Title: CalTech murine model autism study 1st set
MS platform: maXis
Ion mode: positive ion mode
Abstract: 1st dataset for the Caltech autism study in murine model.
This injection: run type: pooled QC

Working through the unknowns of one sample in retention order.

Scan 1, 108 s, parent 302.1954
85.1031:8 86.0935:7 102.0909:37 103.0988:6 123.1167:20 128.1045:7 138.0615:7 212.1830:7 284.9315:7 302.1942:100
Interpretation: Best ion formula, uncertain: C15H28NO5+.

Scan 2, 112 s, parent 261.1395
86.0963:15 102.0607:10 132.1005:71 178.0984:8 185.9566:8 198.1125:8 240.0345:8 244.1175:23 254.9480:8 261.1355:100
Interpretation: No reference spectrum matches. No formula scored well.

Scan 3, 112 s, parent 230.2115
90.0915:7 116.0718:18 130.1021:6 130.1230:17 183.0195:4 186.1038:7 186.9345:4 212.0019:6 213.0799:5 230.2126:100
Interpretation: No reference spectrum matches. No formula scored well.

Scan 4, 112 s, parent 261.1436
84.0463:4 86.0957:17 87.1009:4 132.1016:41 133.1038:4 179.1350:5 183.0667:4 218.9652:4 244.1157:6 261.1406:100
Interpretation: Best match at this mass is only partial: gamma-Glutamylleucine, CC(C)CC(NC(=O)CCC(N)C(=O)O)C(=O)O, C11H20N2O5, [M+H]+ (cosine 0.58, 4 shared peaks). Tentative formulas, best first: C11H21N2O5+ (28% of fragment height). Precursor loses NH3 to 244.1157, C5H7NO3 to 132.1016.

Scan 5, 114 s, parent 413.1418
136.0603:35 162.0417:19[C8H6N2O2+•] 163.0431:6 168.0804:6[C12H10N+] 224.9917:6 272.0478:6 281.0485:9 281.0987:100[C10H13N6O4+] 282.1047:11 367.0961:8[C13H15N6O7+ loss of C2H6O]
Interpretation: [M+H]+ of C15H20N6O8; probably N6-Threonylcarbamoyladenosine, CC(O)C(NC(=O)Nc1ncnc2c1ncn2C1OC(CO)C(O)C1O)C(=O)O or a near isomer. Likely class: Purine nucleosides.
Candidates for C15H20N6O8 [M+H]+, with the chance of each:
- 43% N6-Threonylcarbamoyladenosine, CC(O)C(NC(=O)Nc1ncnc2c1ncn2C1OC(CO)C(O)C1O)C(=O)O
- 10% CC(O)C(NC(=O)Nc1ncnc2c1ncn2C1(CO)OCC(O)C1O)C(=O)O
- 6% CC(O)C(NC(=O)Nc1ncnc2c1ncn2C1(O)COC(CO)C1O)C(=O)O
- 41% other

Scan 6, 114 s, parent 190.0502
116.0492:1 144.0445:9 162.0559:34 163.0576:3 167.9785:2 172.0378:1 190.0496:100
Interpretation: Ion formula C10H8NO3+; adduct and structure open. This scan alone may not settle the call.

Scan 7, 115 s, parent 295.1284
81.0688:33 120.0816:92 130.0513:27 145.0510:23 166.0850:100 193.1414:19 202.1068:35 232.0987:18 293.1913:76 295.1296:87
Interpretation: [M+H]+ of C14H18N2O5; best candidate, uncertain: Glutamylphenylalanine, NC(CCC(=O)NC(Cc1ccccc1)C(=O)O)C(=O)O.

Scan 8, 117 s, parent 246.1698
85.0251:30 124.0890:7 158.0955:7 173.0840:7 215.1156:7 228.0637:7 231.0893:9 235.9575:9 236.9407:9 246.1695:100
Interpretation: Ion formula C12H24NO4+; adduct and structure open. This scan alone may not settle the call.

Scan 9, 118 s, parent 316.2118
84.0794:2[C5H10N+] 102.0911:17[C5H12NO+] 103.0951:3 123.1167:7[C9H15+] 128.1069:1[C7H14NO+] 149.0566:1 184.1719:1 185.1769:1 272.9723:1 316.2117:100[C16H30NO5+ precursor]
Interpretation: Ion C16H30NO5+, likely [M+H]+ of C16H29NO5; structure open.
Candidates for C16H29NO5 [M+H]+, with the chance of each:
- 11% COC(=O)CCC(=O)OCCN1C(C)(C)CC(O)CC1(C)C
- 3% CC1(C)CC(OC(=O)CCCC(=O)O)CC(C)(C)N1CCO (in silico)
- 3% COC(=O)CCC(=O)OC1CC(C)(C)N(CCO)C(C)(C)C1 (in silico)
- 83% other

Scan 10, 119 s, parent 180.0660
98.9834:17 105.0331:100[C7H5O+ loss of C2H5NO2] 120.0532:6 139.9249:25 152.0679:11 157.9759:20 162.0533:8[C9H8NO2+ loss of H2O] 180.0634:41[C9H10NO3+ precursor]
Interpretation: Ion formula C9H10NO3+; adduct and structure open. This scan alone may not settle the call.

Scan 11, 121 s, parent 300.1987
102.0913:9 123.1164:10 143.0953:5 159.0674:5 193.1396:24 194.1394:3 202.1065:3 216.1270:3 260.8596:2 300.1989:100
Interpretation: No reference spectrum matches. No formula scored well.

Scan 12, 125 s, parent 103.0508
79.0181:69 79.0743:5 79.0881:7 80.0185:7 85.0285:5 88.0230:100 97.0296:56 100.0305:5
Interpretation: Best ion formula, uncertain: C3H7N2O2+. This scan alone may not settle the call. Some main peaks are unassigned, so the spectrum may be mixed.

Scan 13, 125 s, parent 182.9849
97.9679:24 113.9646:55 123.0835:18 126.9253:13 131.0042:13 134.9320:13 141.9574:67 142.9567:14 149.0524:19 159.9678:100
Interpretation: Reads as inorganic or metal-containing ion. This scan alone may not settle the call.

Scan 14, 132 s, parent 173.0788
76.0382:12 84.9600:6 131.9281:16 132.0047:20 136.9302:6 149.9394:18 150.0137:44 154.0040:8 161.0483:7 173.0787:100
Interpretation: Best ion formula, uncertain: C6H14NaO4+. Another ion of the same compound would help confirm this. Some main peaks are unassigned, so the spectrum may be mixed.

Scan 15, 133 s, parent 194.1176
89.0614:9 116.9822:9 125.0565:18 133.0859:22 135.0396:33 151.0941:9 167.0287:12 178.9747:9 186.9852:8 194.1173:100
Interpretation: Best ion formula, uncertain: C11H16NO2+.

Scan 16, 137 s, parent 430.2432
81.0712:2 85.0847:2 99.0440:2[C5H7O2+] 123.1179:8 159.0666:8[C10H9NO+•] 160.0681:3 216.1221:44[C10H18NO4+] 217.1265:4 242.1380:3[C12H20NO4+] 430.2452:100[C21H36NO8+ precursor]
Interpretation: Best ion formula, uncertain: C21H36NO8+. This scan alone may not settle the call.

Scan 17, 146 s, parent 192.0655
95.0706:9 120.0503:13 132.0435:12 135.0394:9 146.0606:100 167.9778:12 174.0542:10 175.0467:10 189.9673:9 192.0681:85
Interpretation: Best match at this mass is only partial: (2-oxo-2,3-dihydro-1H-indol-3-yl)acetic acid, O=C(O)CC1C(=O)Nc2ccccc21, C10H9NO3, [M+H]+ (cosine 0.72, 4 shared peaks). Tentative formulas, best first: C10H10NO3+ (31% of fragment height). Top candidate: [M+H]+ of C10H9NO3. Under C10H10NO3+: assigned ions: 174.0542 C10H8NO2+, 146.0606 C9H8NO+, 132.0435 C8H6NO+. Precursor loses CH2O2 to 146.0606, C2H4O2 to 132.0435.

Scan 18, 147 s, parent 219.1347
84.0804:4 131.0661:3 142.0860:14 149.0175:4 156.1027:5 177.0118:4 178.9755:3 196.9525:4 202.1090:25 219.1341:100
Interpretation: Best ion formula, uncertain: C9H19N2O4+.

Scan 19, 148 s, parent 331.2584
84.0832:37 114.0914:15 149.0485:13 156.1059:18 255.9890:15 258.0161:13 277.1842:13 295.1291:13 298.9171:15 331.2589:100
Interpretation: Ion formula C17H35N2O4+; adduct and structure open. This scan alone may not settle the call. Some main peaks are unassigned, so the spectrum may be mixed.

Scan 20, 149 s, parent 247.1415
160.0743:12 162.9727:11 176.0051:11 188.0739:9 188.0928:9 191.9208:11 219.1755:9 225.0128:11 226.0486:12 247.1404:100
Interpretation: Best ion formula, uncertain: C9H19N4O4+. This scan alone may not settle the call.

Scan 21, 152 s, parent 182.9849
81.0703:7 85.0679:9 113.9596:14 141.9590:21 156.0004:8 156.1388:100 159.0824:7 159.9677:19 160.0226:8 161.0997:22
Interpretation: Reads as inorganic or metal-containing ion. This scan alone may not settle the call.

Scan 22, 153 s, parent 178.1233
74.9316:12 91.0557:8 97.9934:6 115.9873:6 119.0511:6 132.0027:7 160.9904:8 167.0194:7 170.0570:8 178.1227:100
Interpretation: Best ion formula, uncertain: C11H16NO+. This scan alone may not settle the call.

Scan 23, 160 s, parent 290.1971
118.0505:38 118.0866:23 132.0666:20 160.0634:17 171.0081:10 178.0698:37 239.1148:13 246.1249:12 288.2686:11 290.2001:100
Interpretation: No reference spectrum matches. No formula scored well.

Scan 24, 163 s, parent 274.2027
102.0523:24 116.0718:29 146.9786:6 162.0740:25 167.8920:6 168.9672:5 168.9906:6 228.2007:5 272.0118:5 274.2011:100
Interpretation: Ion formula C14H28NO4+; adduct and structure open. This scan alone may not settle the call.

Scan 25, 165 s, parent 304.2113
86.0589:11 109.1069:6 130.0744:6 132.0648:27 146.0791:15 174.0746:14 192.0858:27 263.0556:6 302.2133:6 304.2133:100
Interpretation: Ion formula C15H30NO5+; adduct and structure open. This scan alone may not settle the call.

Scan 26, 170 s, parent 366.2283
148.0764:73[C9H10NO+] 165.0527:9 176.9821:9 194.0764:20 208.0948:51[C11H14NO3+] 247.9978:9 249.0966:10 254.1033:29 320.2243:19 366.2263:100[C20H32NO5+ precursor]
Interpretation: Best ion formula, uncertain: C20H32NO5+.

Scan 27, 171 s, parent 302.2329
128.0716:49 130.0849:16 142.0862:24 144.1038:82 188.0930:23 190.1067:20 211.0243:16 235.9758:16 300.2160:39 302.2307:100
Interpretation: Best ion formula, uncertain: C16H32NO4+.

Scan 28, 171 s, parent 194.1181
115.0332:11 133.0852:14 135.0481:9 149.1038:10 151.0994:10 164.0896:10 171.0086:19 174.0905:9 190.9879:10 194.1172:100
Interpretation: Best ion formula, uncertain: C11H16NO2+. This scan alone may not settle the call.

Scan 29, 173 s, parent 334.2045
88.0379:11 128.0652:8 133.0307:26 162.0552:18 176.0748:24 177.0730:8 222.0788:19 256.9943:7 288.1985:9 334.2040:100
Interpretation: Ion formula C16H32NO4S+; adduct and structure open. This scan alone may not settle the call.

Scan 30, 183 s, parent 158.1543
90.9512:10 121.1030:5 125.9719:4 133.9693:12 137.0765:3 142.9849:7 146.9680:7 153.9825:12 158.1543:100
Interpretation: Best ion formula, uncertain: C9H20NO+. This scan alone may not settle the call.

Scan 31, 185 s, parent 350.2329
132.0814:45[C9H10N+] 133.0831:13 174.0891:5 178.0860:21[C10H12NO2+] 192.1026:44[C11H14NO2+] 238.1080:29[C12H16NO4+] 304.2231:11 305.2235:7 312.9669:5 350.2319:100[C20H32NO4+ precursor]
Interpretation: Ion C20H32NO4+, likely [M+H]+ of C20H31NO4; structure open.
Candidates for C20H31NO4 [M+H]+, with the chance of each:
- 20% CC(C)(C)OC(=O)CCNC(Cc1ccccc1)C(=O)OC(C)(C)C
- 80% other

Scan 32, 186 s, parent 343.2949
240.2325:100[C15H30NO+] 241.2370:26 242.2361:3 343.2950:19[C19H39N2O3+ precursor]
Interpretation: Ion formula C19H39N2O3+; adduct and structure open. Likely class: Carboxylic acids and derivatives. This scan alone may not settle the call.

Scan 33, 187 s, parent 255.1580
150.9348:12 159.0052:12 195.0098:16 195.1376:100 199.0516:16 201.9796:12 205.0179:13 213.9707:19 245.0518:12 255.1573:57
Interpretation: Best ion formula, uncertain: C14H23O4+. This scan alone may not settle the call. Some main peaks are unassigned, so the spectrum may be mixed.

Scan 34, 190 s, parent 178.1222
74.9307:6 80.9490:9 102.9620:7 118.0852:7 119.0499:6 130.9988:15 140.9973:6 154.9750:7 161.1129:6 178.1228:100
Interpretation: Ion formula C11H16NO+; adduct and structure open. This scan alone may not settle the call.
